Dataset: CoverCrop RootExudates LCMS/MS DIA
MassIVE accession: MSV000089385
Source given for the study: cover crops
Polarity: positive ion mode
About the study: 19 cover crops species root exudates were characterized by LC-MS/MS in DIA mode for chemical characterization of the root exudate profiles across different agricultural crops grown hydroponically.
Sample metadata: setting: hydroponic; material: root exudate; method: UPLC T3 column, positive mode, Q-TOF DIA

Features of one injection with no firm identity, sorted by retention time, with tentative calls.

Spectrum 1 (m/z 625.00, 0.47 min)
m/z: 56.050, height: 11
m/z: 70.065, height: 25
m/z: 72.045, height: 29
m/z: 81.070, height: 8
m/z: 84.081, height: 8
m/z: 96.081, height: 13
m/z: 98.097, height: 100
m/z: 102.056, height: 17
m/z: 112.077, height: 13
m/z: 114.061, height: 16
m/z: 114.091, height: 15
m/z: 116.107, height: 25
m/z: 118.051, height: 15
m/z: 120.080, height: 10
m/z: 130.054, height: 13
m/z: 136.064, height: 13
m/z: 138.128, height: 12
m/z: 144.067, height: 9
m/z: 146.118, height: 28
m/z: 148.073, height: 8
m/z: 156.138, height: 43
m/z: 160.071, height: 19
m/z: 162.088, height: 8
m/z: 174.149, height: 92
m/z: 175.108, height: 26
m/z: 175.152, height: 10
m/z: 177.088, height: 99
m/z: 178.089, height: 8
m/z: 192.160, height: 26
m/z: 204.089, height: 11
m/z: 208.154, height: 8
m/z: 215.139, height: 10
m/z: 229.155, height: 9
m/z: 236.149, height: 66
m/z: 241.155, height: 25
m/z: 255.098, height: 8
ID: Likely inorganic or metal-containing ion. This scan alone may not settle the call.

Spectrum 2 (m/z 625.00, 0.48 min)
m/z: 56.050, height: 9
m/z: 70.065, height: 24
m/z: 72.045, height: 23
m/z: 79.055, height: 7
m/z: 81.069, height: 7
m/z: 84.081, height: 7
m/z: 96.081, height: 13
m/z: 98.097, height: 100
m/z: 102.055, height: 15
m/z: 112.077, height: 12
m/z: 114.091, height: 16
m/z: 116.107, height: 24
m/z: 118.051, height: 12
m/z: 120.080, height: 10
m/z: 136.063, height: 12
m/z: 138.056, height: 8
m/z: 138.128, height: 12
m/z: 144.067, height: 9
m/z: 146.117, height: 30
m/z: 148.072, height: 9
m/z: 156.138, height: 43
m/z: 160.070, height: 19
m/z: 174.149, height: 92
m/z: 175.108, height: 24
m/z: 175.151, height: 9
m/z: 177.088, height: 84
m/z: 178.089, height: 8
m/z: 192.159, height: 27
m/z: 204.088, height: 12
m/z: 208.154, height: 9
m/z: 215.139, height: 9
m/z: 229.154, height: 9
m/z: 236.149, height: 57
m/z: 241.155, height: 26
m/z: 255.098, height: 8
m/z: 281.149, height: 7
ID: Likely inorganic or metal-containing ion. This scan alone may not settle the call.

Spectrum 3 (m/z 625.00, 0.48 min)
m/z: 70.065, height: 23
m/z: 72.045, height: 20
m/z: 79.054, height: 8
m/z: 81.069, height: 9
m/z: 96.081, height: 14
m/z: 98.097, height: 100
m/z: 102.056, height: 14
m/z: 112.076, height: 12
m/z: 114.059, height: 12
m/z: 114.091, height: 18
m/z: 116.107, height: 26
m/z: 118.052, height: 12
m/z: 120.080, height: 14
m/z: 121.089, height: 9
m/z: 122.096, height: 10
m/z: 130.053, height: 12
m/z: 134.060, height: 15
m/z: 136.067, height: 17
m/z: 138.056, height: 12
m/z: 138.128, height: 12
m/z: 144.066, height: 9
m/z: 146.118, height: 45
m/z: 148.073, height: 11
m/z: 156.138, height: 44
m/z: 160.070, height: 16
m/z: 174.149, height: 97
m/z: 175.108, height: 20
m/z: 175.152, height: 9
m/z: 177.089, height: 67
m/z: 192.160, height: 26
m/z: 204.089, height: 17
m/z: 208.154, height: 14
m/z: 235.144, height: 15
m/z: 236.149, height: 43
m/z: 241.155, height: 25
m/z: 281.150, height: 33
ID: Likely inorganic or metal-containing ion. This scan alone may not settle the call.

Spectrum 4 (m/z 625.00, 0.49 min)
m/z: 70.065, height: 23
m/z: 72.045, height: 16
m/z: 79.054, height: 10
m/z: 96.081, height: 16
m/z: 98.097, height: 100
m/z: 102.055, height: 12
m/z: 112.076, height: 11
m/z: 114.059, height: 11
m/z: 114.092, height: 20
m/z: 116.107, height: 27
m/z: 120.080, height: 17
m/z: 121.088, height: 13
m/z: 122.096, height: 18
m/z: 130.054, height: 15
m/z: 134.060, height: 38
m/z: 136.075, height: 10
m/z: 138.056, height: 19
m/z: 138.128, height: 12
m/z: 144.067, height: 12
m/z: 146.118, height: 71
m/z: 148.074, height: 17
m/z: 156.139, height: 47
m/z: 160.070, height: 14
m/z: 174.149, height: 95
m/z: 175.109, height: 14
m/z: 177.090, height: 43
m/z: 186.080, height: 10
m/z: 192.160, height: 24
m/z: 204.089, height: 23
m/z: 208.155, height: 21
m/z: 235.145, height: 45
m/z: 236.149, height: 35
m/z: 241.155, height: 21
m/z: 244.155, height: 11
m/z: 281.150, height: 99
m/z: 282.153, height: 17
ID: Likely inorganic or metal-containing ion. This scan alone may not settle the call.

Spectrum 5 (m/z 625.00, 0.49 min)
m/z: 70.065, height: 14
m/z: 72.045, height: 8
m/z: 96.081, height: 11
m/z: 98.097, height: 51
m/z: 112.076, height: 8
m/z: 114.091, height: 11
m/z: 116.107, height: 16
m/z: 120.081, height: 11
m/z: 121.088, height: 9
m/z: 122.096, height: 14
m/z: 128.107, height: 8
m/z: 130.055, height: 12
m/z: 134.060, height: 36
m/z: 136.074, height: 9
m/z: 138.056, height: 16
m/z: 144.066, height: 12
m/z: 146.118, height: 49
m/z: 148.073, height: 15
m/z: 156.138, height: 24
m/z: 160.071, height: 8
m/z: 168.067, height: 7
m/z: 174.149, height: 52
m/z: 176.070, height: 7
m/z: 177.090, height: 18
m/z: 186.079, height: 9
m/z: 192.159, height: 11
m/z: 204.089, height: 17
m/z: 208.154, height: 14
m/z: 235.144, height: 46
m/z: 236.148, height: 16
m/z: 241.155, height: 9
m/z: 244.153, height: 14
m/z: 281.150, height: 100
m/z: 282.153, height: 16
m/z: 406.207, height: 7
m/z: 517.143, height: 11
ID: Likely inorganic or metal-containing ion. This scan alone may not settle the call.

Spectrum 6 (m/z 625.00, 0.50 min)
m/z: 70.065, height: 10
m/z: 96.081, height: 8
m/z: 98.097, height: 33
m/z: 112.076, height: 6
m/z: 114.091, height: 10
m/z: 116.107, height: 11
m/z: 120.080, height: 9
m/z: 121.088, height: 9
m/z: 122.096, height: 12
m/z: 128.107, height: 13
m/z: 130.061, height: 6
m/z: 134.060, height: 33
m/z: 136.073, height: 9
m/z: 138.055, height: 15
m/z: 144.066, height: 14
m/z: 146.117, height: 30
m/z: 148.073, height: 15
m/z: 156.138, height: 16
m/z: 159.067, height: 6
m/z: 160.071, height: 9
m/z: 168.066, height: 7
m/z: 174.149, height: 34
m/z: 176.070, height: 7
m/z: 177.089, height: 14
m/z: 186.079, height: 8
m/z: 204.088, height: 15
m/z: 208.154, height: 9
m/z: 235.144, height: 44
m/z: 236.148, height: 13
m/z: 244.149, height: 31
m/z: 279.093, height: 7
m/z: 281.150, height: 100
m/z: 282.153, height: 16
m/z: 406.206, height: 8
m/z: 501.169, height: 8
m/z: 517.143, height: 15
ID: Likely inorganic or metal-containing ion. This scan alone may not settle the call.

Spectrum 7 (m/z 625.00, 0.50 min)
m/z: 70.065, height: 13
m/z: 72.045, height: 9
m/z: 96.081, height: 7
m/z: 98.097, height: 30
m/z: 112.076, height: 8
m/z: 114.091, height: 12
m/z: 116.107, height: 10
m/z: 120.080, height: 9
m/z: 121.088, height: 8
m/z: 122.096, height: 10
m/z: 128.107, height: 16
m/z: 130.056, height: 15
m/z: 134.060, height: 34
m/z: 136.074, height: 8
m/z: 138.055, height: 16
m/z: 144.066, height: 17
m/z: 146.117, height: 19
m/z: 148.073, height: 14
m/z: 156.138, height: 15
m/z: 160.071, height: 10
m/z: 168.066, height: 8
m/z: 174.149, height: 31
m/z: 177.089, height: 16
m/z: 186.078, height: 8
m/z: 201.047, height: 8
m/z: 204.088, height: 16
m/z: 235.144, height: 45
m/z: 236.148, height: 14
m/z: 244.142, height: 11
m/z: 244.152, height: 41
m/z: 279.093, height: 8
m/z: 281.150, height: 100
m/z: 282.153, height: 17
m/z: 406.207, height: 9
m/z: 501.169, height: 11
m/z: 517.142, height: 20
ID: Likely inorganic or metal-containing ion. This scan alone may not settle the call.

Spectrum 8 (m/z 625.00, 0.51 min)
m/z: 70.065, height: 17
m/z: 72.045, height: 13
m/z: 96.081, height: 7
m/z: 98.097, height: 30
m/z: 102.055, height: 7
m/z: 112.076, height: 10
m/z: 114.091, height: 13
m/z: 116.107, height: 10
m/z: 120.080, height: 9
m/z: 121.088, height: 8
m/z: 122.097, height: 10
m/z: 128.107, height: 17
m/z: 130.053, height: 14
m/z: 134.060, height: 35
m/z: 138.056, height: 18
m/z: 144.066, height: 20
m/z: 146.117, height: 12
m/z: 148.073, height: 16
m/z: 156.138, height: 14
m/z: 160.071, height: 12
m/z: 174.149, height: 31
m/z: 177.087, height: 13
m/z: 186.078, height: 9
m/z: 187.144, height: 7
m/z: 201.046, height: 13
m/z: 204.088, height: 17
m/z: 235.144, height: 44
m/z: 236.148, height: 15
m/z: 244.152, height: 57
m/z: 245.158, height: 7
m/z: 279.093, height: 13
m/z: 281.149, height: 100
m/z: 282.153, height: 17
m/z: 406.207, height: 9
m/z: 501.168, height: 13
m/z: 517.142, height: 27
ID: Likely inorganic or metal-containing ion. This scan alone may not settle the call.
